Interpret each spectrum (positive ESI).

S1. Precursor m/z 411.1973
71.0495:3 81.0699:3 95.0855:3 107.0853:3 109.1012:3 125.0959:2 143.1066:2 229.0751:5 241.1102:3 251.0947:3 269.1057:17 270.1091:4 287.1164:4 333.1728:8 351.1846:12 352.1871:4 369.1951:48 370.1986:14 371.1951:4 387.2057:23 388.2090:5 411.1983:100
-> Small ions: 109.1012 C8H13+, 107.0853 C8H11+, 95.0855 C7H11+, 81.0699 C6H9+, 71.0495 C4H7O+. No confident formula. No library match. RT = 3.8 min

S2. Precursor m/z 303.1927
69.0702:4[C5H9+] 81.0700:9[C6H9+] 91.0543:4 93.0697:4 95.0855:9[C7H11+] 99.0804:10[C6H11O+] 105.0700:4 107.0855:7[C8H11+ (loss of C6H16N2O5)] 109.1012:7[C8H13+ (loss of C6H14N2O5)] 119.0853:4 121.1011:5[C9H13+ (loss of C5H14N2O5)] 133.1013:6[C10H13+ (loss of C4H14N2O5)] 135.0805:5[C9H11O+ (loss of C5H16N2O4)] 137.0598:100[C8H9O2+ (loss of C6H18N2O3)] 138.0634:8 147.1170:4 149.1326:4 159.1167:4 163.1113:4 257.1898:6 285.1839:6 303.1925:98[precursor]
-> Ion formula probably C14H27N2O5+. The call may need more than this one scan. RT = 4.1 min

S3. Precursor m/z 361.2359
67.0547:8[C5H7+] 71.0860:6[C5H11+] 81.0702:11[C6H9+] 93.0700:11[C7H9+] 95.0856:13[C7H11+] 99.0805:12[C6H11O+] 107.0856:11[C8H11+] 109.1013:13[C8H13+] 121.0648:7[C8H9O+] 125.0960:9[C8H13O+] 133.1011:6[C10H13+] 135.0803:6[C9H11O+] 137.0965:7[C9H13O+] 155.1065:9[C9H15O2+] 165.0910:7[C10H13O2+ (loss of C12H20O2)] 167.0701:11[C9H11O3+ (loss of C13H22O)] 173.1176:11[C9H17O3+ (loss of C13H16O)] 193.1221:13[C12H17O2+ (loss of C10H16O2)] 279.1954:9[C17H27O3+ (loss of C5H6O)] 291.1960:17[C18H27O3+ (loss of C4H6O)] 307.1893:11[C18H27O4+ (loss of C4H6)] 361.2354:100[precursor]
-> Ion formula probably C22H33O4+. RT = 4.1 min

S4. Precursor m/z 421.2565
67.0546:2[C5H7+] 81.0701:4[C6H9+] 93.0699:3[C7H9+] 95.0856:3[C7H11+] 109.1013:3[C8H13+] 121.0284:2[C7H5O2+] 125.0962:3[C8H13O+] 149.1326:4[C11H17+] 159.1169:3[C12H15+] 167.0704:4[C9H11O3+] 173.1172:3[C9H17O3+] 177.1274:3[C12H17O+] 205.1956:2[C15H25+] 227.1278:7[C12H19O4+ (loss of C12H18O2)] 229.1437:6[C12H21O4+ (loss of C12H16O2)] 269.1745:12[C15H25O4+ (loss of C9H12O2)] 277.2157:3[C18H29O2+ (loss of C6H8O4)] 331.1128:4 351.2534:3[C21H35O4+ (loss of C3H2O2)] 387.2014:5 403.2457:3 421.2569:100[precursor]
-> Ion formula probably C24H37O6+. A better scan would help confirm this. RT = 3.5 min

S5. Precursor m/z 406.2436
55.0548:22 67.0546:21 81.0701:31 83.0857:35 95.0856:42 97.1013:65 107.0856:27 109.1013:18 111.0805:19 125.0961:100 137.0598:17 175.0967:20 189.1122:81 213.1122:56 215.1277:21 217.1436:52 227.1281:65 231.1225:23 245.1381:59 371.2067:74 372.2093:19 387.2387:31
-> Losses from the precursor: H2O + NH3 to 371.2067. Tentative formulas, best first: C19H36NO8+ (92% of fragment height). Top candidate: [M+NH4]+ of C19H32O8. If C19H36NO8+: assigned ions: 371.2067 C19H31O7+, 245.1381 C12H21O5+, 231.1225 C11H19O5+, 227.1281 C12H19O4+, 217.1436 C11H21O4+, 215.1277 C11H19O4+, 213.1122 C11H17O4+, 189.1122 C9H17O4+, 175.0967 C8H15O4+, 137.0598 C8H9O2+, 125.0961 C8H13O+, 111.0805 C7H11O+, 109.1013 C8H13+, 107.0856 C8H11+, 97.1013 C7H13+, 95.0856 C7H11+, 83.0857 C6H11+, 81.0701 C6H9+, 67.0546 C5H7+, 55.0548 C4H7+. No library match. RT = 3.8 min

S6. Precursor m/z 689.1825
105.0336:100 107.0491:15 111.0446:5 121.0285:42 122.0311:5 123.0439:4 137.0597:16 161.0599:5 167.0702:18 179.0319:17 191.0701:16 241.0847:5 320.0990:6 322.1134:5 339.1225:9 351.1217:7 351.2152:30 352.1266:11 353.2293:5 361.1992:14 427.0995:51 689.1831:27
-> Small ions: 111.0446 C6H7O2+, 107.0491 C7H7O+. Tentative formulas, best first: C31H33N2O16+ (92% of fragment height). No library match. RT = 4.1 min

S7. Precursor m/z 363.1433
67.0546:3 79.0545:2 81.0701:4[C6H9+] 93.0699:6[C7H9+] 95.0491:3 95.0856:3 107.0856:3 109.1011:2 121.0648:100[C8H9O+] 121.1011:2 122.0681:9 125.0960:2 133.1013:2 139.1117:3 147.1169:2 151.0392:3 153.0911:2 165.0548:4[C9H9O3+ (loss of C10H14O4)] 167.0704:20[C9H11O3+ (loss of C10H12O4)] 168.0734:2 275.2002:3 293.2098:3
-> Tentatively COC(=O)C1=COC(C)C(C=O)C1CC(=O)OCCc1ccc(O)cc1 or a related isomer (C19H22O7, [M+H]+). RT = 3.2 min.
Structure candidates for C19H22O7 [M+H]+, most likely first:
- Ligstroside-aglycone, CC=C1C(O)OC=C(C(=O)OC)C1CC(=O)OCCc1ccc(O)cc1 (30%)
- COC(=O)C1=COC(C)C(C=O)C1CC(=O)OCCc1ccc(O)cc1 (9%)
- COC(=O)CC1C(C(=O)OCCc2ccc(O)cc2)=COC(C)C1C=O (4%)
- not listed (57%)

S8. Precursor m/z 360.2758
93.0700:11[C7H9+] 105.0698:11[C8H9+] 107.0489:12[C7H7O+] 107.0855:14[C8H11+] 109.0648:36[C7H9O+] 111.0805:22[C7H11O+] 121.0649:13[C8H9O+] 125.0961:12[C8H13O+] 127.1117:20[C8H15O+] 137.0597:18[C8H9O2+] 153.0547:21[C8H9O3+] 155.1067:36[C9H15O2+] 167.0704:44[C9H11O3+ (loss of C10H27NO2)] 175.1116:18[C12H15O+ (loss of C7H23NO4)] 177.0548:11 193.1585:18[C13H21O+ (loss of C6H17NO4)] 211.1692:21[C13H23O2+ (loss of C6H15NO3)] 261.1845:20[C17H25O2+ (loss of C2H13NO3)] 279.1950:100[C17H27O3+ (loss of C2H11NO2)] 280.1983:20 283.0964:17 297.2057:31[C17H29O4+ (loss of C2H9NO)]
-> Ion formula probably C19H38NO5+. A better scan would help confirm this. RT = 3.3 min

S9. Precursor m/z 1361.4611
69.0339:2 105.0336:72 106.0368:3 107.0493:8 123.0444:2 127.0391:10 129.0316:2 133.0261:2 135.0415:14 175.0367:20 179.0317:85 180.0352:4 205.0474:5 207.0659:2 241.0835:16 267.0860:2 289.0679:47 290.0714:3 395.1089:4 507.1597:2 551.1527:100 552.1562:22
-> Small ions: 127.0391 C6H7O3+, 107.0493 C7H7O+. No confident formula. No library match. RT = 3.7 min

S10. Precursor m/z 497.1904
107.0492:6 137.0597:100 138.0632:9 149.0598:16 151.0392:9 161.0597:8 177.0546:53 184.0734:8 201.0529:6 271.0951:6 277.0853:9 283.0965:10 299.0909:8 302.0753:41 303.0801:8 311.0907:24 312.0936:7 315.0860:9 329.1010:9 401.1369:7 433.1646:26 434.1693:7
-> Small ions: 107.0492 C7H7O+. Tentative formulas, best first: C26H29N2O8+ (100% of fragment height). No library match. RT = 3.2 min

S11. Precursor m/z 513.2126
55.0548:12[C4H7+] 67.0546:9[C5H7+] 69.0339:6[C4H5O+] 81.0700:6[C6H9+] 83.0857:20[C6H11+] 97.1013:72[C7H13+] 107.0856:17[C8H11+] 125.0962:97[C8H13O+] 126.0995:8 135.0805:12[C9H11O+] 143.1068:8[C8H15O2+] 153.0912:24[C9H13O2+] 171.1017:17[C9H15O3+] 189.1122:79[C9H17O4+] 190.1158:9 227.1280:80[C12H19O4+] 228.1314:11 245.1377:13[C12H21O5+] 307.0938:8[C12H20O7P+] 397.2226:15 415.2328:100[C21H35O8+ (loss of H3PO4)] 416.2364:27
-> Tentatively the lipid PA 18:2;O4 (C21H37O12P, [M+H]+). RT = 3.4 min

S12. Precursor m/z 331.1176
69.0702:7[C5H9+] 81.0701:13[C6H9+] 93.0699:8[C7H9+] 95.0856:14[C7H11+] 107.0857:10[C8H11+] 109.1014:8[C8H13+] 119.0856:6[C9H11+] 121.1013:11[C9H13+] 123.0440:7[C7H7O2+] 123.0805:18[C8H11O+] 135.1170:8[C10H15+ (loss of C8H4O6)] 137.0598:10[C8H9O2+ (loss of C10H10O4)] 149.1327:7 165.0699:7[C13H9+ (loss of C5H10O6)] 183.0801:10[C13H11O+ (loss of C5H8O5)] 211.0752:11[C14H11O2+ (loss of C4H8O4)] 238.0632:7[C15H10O3+•] 245.1540:11 271.0959:8[C16H15O4+ (loss of C2H4O2)] 277.2159:10 299.0914:7[C17H15O5+ (loss of CH4O)] 331.1175:100[precursor]
-> Ion formula probably C18H19O6+. RT = 3.7 min

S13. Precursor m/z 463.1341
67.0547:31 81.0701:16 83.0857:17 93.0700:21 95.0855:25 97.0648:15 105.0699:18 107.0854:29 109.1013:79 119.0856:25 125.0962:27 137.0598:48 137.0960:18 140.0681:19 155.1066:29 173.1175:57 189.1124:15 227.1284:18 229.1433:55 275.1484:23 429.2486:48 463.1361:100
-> Small ions: 173.1175 C9H17O3+, 125.0962 C8H13O+, 119.0856 C9H11+, 109.1013 C8H13+, 107.0854 C8H11+, 105.0699 C8H9+, 97.0648 C6H9O+, 95.0855 C7H11+, 93.0700 C7H9+, 83.0857 C6H11+, 81.0701 C6H9+, 67.0547 C5H7+. Tentative formulas, best first: C21H23N2O10+ (85% of fragment height). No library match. RT = 4.0 min

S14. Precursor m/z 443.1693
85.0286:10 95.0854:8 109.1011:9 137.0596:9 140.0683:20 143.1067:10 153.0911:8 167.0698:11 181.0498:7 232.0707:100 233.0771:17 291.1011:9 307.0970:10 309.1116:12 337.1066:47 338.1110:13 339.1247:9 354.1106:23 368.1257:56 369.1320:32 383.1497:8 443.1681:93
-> Small ions: 143.1067 C8H15O2+, 109.1011 C8H13+, 95.0854 C7H11+, 85.0286 C4H5O2+. No confident formula. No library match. RT = 3.3 min

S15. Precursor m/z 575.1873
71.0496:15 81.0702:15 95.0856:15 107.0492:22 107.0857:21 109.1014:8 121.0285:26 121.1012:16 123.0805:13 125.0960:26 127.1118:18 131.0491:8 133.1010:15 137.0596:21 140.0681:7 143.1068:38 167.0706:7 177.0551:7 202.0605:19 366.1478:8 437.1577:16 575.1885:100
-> Small ions: 143.1068 C8H15O2+, 133.1010 C10H13+, 127.1118 C8H15O+, 123.0805 C8H11O+, 121.1012 C9H13+, 109.1014 C8H13+, 107.0857 C8H11+, 107.0492 C7H7O+, 95.0856 C7H11+, 81.0702 C6H9+, 71.0496 C4H7O+. Tentative formulas, best first: C27H31N2O12+ (95% of fragment height). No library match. RT = 3.9 min

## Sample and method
Species: Mus musculus
Acquired on: Q Exactive
Study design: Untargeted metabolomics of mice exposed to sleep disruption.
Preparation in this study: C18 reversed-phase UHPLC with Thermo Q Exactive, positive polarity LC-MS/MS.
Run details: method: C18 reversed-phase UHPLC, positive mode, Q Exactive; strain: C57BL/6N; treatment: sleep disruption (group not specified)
Study: ONR MouseStudy
Accession: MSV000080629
